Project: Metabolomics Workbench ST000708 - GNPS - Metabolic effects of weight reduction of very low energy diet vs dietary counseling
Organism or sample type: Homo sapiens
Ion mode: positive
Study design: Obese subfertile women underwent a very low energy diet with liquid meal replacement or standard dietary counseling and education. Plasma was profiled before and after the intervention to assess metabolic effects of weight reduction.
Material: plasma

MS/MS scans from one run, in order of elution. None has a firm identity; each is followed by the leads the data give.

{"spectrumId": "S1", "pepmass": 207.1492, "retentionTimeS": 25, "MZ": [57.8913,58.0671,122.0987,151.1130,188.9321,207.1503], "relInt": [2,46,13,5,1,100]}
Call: Ion formula C12H19N2O+; adduct and structure open.

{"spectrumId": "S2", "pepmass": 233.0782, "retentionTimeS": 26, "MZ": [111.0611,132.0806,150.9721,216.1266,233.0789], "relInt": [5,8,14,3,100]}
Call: Ion formula C11H14NaO4+; adduct and structure open. This ion alone may not settle the call.

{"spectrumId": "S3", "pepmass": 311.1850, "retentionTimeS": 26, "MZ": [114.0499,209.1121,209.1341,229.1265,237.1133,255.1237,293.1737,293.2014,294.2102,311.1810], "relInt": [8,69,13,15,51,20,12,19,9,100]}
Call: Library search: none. No formula scored well. Losses from the precursor: H2O to 293.1737, C4H8 to 255.1237.

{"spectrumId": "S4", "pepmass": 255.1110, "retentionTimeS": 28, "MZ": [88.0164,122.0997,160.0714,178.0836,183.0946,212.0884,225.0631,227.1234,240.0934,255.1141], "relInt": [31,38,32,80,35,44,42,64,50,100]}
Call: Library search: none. No formula scored well.

{"spectrumId": "S5", "pepmass": 300.2878, "retentionTimeS": 103, "MZ": [130.9393,187.0001,188.0046,252.2695,264.2684,282.2806,283.1817,283.2271,283.2618,300.2903], "relInt": [9,6,6,15,9,100,17,4,13,20], "annotation": ["","","","C17H34N+ loss of CH4O2","C18H34N+ loss of 2 H2O","C18H36NO+ loss of H2O","","","C18H35O2+ loss of NH3","C18H38NO2+ precursor"]}
Call: Ion formula probably C18H38NO2+.

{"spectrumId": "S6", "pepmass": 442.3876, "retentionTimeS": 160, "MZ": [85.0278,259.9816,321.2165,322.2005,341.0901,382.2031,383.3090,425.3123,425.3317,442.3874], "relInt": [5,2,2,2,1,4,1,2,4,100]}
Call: Ion formula probably C26H52NO4+.

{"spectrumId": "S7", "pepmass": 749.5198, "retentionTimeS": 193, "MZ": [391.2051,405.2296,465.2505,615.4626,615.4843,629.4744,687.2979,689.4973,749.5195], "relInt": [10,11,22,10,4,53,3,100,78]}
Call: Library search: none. Tentative formulas, best first: C43H73O10+ (score 0.42, explains 81%). Losses from the precursor: C2H4O2 to 689.4973.

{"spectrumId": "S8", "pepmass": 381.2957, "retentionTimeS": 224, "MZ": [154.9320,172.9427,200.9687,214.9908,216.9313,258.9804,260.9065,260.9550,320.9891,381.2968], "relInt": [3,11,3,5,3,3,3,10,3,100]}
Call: Ion formula probably C21H42NaO4+. This ion alone may not settle the call.

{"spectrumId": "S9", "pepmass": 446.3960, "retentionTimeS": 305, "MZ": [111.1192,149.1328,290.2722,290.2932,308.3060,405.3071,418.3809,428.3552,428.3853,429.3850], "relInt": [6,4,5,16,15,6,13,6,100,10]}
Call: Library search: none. Tentative formulas, best first: C24H52N3O4+ (score 0.12, explains 43%). Losses from the precursor: H2O to 428.3853.

{"spectrumId": "S10", "pepmass": 792.5113, "retentionTimeS": 334, "MZ": [310.2746,339.2911,385.2711,431.2003,490.2939,603.5212,603.5560,607.5035,752.5306,792.5145], "relInt": [7,13,23,5,13,15,7,4,6,100], "annotation": ["C19H36NO2+","","","","C24H45NO7P+","","","","","C44H75NO9P+ precursor"]}
Call: Ion formula probably C44H75NO9P+. This ion alone may not settle the call.

{"spectrumId": "S11", "pepmass": 818.5774, "retentionTimeS": 340, "MZ": [184.0709,336.2907,385.2733,435.1881,457.2433,516.3050,758.5452,758.5758,759.4471,779.5319], "relInt": [24,17,100,17,16,54,27,83,17,16], "annotation": ["C7H10N3O3+","C21H38NO2+","C25H37O3+","","C24H33N4O5+","C28H42N3O6+","C47H72N3O5+ loss of CH4N2O","","",""]}
Call: Ion formula probably C48H76N5O6+. This ion alone may not settle the call.

{"spectrumId": "S12", "pepmass": 870.5989, "retentionTimeS": 342, "MZ": [184.0732,502.3269,778.5399,810.4698,810.5843,810.6067,811.5267,812.5263,858.5006,870.6025], "relInt": [11,3,6,6,2,2,1,2,2,100], "annotation": ["C5H15NO4P+","C26H49NO6P+","C44H77NO8P+ loss of C7H8","","","","C48H76O8P+ loss of C3H9N","C47H75NO8P+ loss of C4H10","","C51H85NO8P+ precursor"]}
Call: Ion formula probably C51H85NO8P+.

{"spectrumId": "S13", "pepmass": 696.4916, "retentionTimeS": 363, "MZ": [251.2370,333.2420,336.2264,361.2716,390.2794,555.4871,581.5361,678.4760,679.4606,696.4937], "relInt": [4,12,12,29,6,7,11,4,4,100], "annotation": ["C17H31O+","C21H33O3+","","C23H37O3+","","C34H68O3P+","","","","C39H71NO7P+ precursor"]}
Call: Probably PE O-34:5, C39H70NO7P, as [M+H]+.

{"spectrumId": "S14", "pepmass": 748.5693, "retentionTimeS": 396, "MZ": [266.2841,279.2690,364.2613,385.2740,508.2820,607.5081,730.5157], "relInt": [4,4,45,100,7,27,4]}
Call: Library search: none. Tentative formulas, best first: C51H74NO3+ (score 0.09, explains 86%).

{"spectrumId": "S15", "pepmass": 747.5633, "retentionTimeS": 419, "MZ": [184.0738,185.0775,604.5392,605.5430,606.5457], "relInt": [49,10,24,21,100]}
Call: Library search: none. Tentative formulas, best first: C40H80N2O8P+ (score 0.27, explains 100%). Losses from the precursor: C2H8NO4P to 606.5457.

{"spectrumId": "S16", "pepmass": 790.5367, "retentionTimeS": 420, "MZ": [164.0097,605.5507,627.5341,649.5165,747.4879,790.5359], "relInt": [1,1,2,20,12,100], "annotation": ["","","","","C41H73NaO8P+ loss of C2H5N","C43H78NNaO8P+ precursor"]}
Call: Probably PE 38:4, C43H78NO8P, as [M+Na]+. This ion alone may not settle the call.

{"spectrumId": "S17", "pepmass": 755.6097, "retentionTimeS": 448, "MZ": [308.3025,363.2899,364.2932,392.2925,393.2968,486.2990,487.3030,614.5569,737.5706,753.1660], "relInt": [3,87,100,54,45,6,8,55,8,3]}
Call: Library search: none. Tentative formulas, best first: C43H84N2O6P+ (score 0.08, explains 91%).

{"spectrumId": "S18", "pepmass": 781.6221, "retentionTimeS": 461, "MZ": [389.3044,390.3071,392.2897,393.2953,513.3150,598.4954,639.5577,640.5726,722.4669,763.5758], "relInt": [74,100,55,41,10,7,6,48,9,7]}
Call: Ion formula probably C43H87N2NaO6P+. This scan alone may not settle the call.

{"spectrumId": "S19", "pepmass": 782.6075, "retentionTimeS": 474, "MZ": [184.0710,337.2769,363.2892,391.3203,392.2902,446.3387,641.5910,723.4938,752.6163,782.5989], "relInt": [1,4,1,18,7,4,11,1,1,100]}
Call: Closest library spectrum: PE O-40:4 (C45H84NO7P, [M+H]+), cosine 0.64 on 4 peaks; too weak to name it. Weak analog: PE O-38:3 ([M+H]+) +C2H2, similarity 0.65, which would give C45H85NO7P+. No formula scored well. Losses from the precursor: C2H8NO4P to 641.5910.

{"spectrumId": "S20", "pepmass": 846.5998, "retentionTimeS": 484, "MZ": [184.0730,661.6070,661.6297,705.5821,742.4935,742.5186,759.5682,786.4630,828.7280,846.6010], "relInt": [7,21,11,12,13,9,9,5,4,100], "annotation": ["C5H15NO4P+","","C47H81O+","C47H77O4+","C44H71O7P+•","C44H73NO6P+","C46H80O6P+ loss of C3H5NO2","","","C49H85NO8P+ precursor"]}
Call: Ion formula probably C49H85NO8P+. Likely class: Glycerophospholipids.

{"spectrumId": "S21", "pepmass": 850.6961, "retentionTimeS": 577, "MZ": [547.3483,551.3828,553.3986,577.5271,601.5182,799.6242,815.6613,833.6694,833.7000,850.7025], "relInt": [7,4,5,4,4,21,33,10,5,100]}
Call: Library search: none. No formula scored well. Losses from the precursor: NH3 to 833.6694, H2O + NH3 to 815.6613.

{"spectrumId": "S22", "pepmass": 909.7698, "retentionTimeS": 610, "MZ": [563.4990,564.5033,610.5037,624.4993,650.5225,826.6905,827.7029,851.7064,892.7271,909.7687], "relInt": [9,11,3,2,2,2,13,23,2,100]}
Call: Ion formula probably C58H102NO6+. Likely class: Glycerolipids. What was isolated is the M+1 isotope of that ion.

{"spectrumId": "S23", "pepmass": 1000.8349, "retentionTimeS": 629, "MZ": [102.1273,651.5323,653.5544,655.5639,655.5952,701.5385,940.7590,983.7703,983.8134,1000.8346], "relInt": [5,3,12,8,2,3,5,3,4,100], "annotation": ["","C43H71O4+","","C43H75O4+","","C46H71NO4+•","","","","C65H110NO6+ precursor"]}
Call: Ion formula probably C65H110NO6+.

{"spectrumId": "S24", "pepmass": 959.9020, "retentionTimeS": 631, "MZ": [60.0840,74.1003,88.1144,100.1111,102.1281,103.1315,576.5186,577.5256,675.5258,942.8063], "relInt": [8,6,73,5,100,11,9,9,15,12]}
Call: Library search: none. No formula scored well. Fragments with one fitting formula: 102.1281 C6H16N+, 100.1111 C6H14N+.

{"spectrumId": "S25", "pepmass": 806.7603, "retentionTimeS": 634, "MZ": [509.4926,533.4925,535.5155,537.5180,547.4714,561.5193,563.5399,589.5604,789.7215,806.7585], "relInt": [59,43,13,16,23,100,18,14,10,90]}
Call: Ion formula probably C51H100NO5+. This scan alone may not settle the call.

{"spectrumId": "S26", "pepmass": 874.8243, "retentionTimeS": 663, "MZ": [575.5045,577.5229,589.5192,591.5293,601.5170,603.5314,617.5481,857.7674], "relInt": [21,18,37,11,13,100,26,4], "annotation": ["C37H67O4+","","C38H69O4+","","","C39H71O4+","C40H73O4+",""]}
Call: Ion formula probably C56H108NO5+. This ion alone may not settle the call.

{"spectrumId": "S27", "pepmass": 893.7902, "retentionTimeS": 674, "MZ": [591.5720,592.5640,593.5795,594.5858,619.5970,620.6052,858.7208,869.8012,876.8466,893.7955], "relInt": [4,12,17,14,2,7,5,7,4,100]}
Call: Ion formula C57H106NaO5+; adduct and structure open. This ion alone may not settle the call.

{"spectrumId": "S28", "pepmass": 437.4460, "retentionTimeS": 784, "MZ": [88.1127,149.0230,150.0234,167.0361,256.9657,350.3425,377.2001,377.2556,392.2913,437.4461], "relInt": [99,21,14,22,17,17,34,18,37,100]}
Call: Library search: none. No formula scored well. Fragments with one fitting formula: 88.1127 C5H14N+.

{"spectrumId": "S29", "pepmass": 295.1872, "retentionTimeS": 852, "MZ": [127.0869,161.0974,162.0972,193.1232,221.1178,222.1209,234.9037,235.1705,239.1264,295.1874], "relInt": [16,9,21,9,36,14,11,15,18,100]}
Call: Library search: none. No formula scored well.

{"spectrumId": "S30", "pepmass": 236.1109, "retentionTimeS": 899, "MZ": [98.9747,99.0454,123.0695,158.0127,159.0647,180.1105,194.0910,219.0914,219.1313,236.1124], "relInt": [15,5,4,23,100,5,4,11,4,55], "annotation": ["","","","","C7H11O4+ loss of C2H7NO2","","","","","C9H18NO6+ precursor"]}
Call: Tentatively triacetin, CC(=O)OCC(COC(C)=O)OC(C)=O or a related isomer (C9H14O6, [M+NH4]+). Likely class: Carboxylic acids and derivatives.
Possible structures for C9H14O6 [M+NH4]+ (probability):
  triacetin, CC(=O)OCC(COC(C)=O)OC(C)=O, p=0.30
  1,1-diacetyloxypropan-2-yl acetate, CC(=O)OC(C)C(OC(C)=O)OC(C)=O, p=0.11
  3,3-diacetyloxypropyl acetate, CC(=O)OCCC(OC(C)=O)OC(C)=O, p=0.04
  none of these, p=0.55

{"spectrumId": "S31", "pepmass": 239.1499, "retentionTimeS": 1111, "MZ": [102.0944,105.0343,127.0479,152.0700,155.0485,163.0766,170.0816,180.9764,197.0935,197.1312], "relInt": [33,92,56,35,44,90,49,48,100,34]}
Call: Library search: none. No formula scored well.

{"spectrumId": "S32", "pepmass": 198.1233, "retentionTimeS": 1113, "MZ": [98.9754,114.0294,127.0864,156.0766,156.1089,156.9699,157.0200,181.0634,181.0850,198.1225], "relInt": [41,54,29,51,17,11,20,14,9,100], "annotation": ["","C3H4N3O2+ loss of C6H12","C6H11N2O+ loss of C3H5NO","C6H10N3O2+ loss of C3H6","","","","","","C9H16N3O2+ precursor"]}
Call: Ion formula probably C9H16N3O2+. The call may need more than this one scan.
